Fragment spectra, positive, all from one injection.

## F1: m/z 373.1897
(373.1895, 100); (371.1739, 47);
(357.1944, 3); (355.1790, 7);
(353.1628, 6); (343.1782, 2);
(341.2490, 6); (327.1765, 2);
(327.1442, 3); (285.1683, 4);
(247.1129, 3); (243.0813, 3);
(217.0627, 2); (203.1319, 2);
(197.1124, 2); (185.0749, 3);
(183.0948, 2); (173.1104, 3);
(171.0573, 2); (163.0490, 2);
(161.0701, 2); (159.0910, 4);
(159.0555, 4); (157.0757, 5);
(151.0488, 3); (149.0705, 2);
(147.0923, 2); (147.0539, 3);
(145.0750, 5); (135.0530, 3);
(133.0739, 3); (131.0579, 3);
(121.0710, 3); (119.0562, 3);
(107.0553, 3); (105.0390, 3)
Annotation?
Precursor loses H2O to 355.1790. Candidate ion formulas, none certain: C17H30N2O5P+, score 0.13. RT 167 s.

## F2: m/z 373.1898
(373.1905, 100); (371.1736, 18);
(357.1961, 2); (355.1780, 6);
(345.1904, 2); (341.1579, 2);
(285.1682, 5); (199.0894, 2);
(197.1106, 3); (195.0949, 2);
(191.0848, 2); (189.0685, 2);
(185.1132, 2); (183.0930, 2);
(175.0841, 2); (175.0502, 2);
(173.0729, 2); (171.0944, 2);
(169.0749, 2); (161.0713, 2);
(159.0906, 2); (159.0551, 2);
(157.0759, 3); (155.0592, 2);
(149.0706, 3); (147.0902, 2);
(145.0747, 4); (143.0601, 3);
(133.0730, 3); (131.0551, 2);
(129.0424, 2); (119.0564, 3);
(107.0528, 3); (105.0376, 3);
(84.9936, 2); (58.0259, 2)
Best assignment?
Precursor loses H2O to 355.1780. RT 161 s.

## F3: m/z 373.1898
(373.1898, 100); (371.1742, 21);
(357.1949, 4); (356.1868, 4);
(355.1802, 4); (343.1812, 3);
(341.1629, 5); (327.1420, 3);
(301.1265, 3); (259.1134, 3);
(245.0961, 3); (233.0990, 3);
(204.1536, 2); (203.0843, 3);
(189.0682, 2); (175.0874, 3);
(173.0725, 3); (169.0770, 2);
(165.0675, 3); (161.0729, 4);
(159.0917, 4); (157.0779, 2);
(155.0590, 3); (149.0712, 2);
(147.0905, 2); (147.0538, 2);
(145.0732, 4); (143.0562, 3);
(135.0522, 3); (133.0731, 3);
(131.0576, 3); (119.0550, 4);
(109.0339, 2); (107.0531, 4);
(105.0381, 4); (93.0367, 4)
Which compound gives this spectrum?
Precursor loses CH4O to 341.1629. RT 154 s.

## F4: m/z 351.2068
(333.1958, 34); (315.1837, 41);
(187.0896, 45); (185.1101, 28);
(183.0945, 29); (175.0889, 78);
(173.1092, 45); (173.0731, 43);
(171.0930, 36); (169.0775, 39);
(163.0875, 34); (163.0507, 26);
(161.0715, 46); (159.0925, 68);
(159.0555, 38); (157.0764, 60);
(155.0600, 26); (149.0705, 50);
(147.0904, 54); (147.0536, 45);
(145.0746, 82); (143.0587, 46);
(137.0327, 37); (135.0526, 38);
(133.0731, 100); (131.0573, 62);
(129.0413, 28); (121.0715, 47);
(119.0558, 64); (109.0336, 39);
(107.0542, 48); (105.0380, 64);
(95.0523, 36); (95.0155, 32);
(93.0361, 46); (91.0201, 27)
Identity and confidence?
Precursor loses H2O to 333.1958. RT 168 s.

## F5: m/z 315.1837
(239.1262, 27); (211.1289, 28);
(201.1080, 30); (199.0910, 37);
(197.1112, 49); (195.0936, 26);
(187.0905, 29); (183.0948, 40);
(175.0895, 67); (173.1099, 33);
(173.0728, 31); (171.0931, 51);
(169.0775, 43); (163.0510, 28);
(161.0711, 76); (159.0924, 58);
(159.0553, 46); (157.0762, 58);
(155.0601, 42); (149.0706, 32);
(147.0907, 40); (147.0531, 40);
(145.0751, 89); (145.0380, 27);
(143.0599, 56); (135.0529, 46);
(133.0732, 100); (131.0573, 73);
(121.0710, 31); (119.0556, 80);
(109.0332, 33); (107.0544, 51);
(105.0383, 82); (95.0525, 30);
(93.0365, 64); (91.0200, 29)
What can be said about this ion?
No confident match or formula. RT 169 s.

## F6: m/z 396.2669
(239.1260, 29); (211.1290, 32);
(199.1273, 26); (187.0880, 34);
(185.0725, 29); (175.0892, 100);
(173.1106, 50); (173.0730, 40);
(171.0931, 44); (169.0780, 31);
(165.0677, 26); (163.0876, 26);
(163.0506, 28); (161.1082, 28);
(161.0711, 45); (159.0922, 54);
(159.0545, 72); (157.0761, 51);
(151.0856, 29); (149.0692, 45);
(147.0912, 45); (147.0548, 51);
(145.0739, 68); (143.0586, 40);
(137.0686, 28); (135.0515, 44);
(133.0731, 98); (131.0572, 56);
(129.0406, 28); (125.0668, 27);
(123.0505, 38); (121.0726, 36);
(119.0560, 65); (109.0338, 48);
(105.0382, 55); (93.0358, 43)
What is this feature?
Small ions: 147.0548 C8H7N2O+. RT 158 s.

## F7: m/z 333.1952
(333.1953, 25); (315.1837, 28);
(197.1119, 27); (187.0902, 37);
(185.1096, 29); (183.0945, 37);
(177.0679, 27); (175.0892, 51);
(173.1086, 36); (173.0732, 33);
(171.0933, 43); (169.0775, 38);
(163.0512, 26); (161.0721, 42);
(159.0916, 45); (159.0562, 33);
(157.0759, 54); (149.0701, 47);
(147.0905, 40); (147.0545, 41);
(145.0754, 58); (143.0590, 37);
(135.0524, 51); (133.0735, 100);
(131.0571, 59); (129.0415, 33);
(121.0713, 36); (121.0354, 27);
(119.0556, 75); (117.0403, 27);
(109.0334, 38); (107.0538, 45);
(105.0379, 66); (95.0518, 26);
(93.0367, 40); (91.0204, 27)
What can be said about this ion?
Precursor loses H2O to 315.1837. RT 168 s.

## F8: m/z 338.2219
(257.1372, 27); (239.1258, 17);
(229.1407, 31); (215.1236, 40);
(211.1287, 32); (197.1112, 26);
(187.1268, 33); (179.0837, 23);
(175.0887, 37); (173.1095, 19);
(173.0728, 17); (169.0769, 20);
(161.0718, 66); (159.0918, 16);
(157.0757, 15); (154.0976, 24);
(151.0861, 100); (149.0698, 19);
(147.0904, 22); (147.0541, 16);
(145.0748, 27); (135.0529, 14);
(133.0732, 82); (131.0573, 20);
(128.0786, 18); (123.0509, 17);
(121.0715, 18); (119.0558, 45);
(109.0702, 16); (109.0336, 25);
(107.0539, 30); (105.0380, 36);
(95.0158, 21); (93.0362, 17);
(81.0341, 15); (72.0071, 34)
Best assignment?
Small ions: 154.0976 C7H12N3O+. RT 160 s.

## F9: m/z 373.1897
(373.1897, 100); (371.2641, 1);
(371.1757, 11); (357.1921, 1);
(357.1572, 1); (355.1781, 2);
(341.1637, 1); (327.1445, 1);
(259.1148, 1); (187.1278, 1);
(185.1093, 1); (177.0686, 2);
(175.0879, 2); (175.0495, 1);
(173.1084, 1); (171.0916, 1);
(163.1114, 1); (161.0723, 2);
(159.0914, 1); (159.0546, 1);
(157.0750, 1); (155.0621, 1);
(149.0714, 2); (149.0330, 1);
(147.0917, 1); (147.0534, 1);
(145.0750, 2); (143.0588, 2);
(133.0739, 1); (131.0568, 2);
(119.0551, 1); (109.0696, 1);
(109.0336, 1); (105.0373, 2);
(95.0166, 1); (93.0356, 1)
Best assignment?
Precursor loses H2O to 355.1781, CH4O to 341.1637. Small ions: 163.1114 C11H15O+. RT 156 s.

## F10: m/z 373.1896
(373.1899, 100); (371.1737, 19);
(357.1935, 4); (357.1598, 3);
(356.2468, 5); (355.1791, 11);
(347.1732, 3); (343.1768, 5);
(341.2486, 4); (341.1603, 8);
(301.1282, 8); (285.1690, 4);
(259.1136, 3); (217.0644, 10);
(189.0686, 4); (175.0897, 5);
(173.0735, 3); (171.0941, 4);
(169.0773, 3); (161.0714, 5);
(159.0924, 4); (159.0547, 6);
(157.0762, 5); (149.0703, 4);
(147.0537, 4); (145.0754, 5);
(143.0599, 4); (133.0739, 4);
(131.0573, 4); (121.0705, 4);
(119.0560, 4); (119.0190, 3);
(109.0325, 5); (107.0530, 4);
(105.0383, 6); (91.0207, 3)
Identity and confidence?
Precursor loses H2O to 355.1791. Candidate ion formulas, none certain: C17H30N2O5P+, score 0.11. RT 165 s.

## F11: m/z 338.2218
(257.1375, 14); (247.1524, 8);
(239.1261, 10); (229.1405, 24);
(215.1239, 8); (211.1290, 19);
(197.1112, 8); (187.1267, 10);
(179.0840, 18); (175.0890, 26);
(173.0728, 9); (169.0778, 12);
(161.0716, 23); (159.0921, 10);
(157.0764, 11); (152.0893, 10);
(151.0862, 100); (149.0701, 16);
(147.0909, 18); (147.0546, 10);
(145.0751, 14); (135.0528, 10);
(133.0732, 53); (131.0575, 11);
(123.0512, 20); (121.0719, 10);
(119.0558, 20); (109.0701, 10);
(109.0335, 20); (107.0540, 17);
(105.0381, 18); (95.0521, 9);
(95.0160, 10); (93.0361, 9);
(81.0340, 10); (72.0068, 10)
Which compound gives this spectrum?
Small ions: 151.0862 C8H11N2O+, 81.0340 C5H5O+. RT 156 s.

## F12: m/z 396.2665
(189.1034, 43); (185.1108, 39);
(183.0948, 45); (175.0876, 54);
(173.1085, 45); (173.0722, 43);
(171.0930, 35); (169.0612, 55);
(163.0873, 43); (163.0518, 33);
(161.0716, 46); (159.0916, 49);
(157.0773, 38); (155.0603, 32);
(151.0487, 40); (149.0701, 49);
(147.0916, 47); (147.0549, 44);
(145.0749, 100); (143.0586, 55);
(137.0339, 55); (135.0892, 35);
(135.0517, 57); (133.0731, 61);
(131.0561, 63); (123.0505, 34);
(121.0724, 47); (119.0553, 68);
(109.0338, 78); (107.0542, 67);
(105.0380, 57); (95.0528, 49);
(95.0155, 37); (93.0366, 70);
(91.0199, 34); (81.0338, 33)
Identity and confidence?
Small ions: 169.0612 C7H9N2O3+, 81.0338 C5H5O+. RT 167 s.

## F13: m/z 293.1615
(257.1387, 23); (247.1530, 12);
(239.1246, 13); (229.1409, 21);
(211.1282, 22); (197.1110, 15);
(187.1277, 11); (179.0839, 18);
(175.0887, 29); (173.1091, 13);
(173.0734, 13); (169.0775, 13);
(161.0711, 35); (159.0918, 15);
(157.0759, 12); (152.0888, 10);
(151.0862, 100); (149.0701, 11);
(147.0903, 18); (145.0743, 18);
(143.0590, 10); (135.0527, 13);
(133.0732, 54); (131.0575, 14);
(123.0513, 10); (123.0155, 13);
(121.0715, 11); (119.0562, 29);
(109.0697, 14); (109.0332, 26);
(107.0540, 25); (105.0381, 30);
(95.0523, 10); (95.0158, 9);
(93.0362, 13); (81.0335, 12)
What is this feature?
Precursor loses 2 H2O to 257.1387. Small ions: 151.0862 C8H11N2O+, 81.0335 C5H5O+. Candidate ion formulas, none certain: C14H21N4O3+, score 0.10. RT 156 s.

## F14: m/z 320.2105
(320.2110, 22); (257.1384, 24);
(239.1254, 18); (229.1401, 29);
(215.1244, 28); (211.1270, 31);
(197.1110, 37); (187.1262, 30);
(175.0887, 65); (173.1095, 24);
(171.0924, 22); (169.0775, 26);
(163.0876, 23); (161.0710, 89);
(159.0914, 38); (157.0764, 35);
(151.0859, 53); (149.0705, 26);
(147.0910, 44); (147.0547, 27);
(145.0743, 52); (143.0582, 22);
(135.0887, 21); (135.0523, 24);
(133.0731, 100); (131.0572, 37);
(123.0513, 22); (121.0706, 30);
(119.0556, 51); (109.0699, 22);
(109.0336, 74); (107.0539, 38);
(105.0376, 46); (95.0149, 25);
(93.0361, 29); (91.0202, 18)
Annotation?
Unknown. RT 160 s.

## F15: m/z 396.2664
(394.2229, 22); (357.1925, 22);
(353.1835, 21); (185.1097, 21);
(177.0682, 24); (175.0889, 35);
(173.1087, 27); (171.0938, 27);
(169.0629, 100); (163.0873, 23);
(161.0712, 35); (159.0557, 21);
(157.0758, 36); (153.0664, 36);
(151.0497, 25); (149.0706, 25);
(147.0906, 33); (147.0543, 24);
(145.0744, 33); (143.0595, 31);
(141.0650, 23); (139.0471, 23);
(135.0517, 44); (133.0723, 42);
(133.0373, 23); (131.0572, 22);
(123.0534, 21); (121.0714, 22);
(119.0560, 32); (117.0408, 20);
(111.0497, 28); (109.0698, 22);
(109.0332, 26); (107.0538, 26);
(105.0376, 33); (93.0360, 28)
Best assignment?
Small ions: 153.0664 C7H9N2O2+. RT 164 s.

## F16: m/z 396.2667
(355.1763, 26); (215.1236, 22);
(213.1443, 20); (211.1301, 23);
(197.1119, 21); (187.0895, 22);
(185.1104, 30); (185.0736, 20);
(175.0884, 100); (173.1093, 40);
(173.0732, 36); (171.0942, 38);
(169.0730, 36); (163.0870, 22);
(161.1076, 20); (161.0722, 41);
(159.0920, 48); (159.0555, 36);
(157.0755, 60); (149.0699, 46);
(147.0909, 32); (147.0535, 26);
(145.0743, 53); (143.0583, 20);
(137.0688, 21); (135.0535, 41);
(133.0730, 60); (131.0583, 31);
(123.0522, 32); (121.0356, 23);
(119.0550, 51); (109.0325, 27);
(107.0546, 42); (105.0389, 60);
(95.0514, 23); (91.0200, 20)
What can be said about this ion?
Small ions: 161.1076 C10H13N2+. RT 159 s.

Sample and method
Organism or sample type: Sarcophyton trocheliophorum
Instrument: maXis
This injection: material: soft coral crude extract; extract: dichloromethane-methanol (1:1); method: C18 reverse phase, ESI positive, maXis; latitude and longitude as deposited: 7.31 N, 134.52 E; setting: KB Channel
Study: Sarcophyton coral samples from Palau
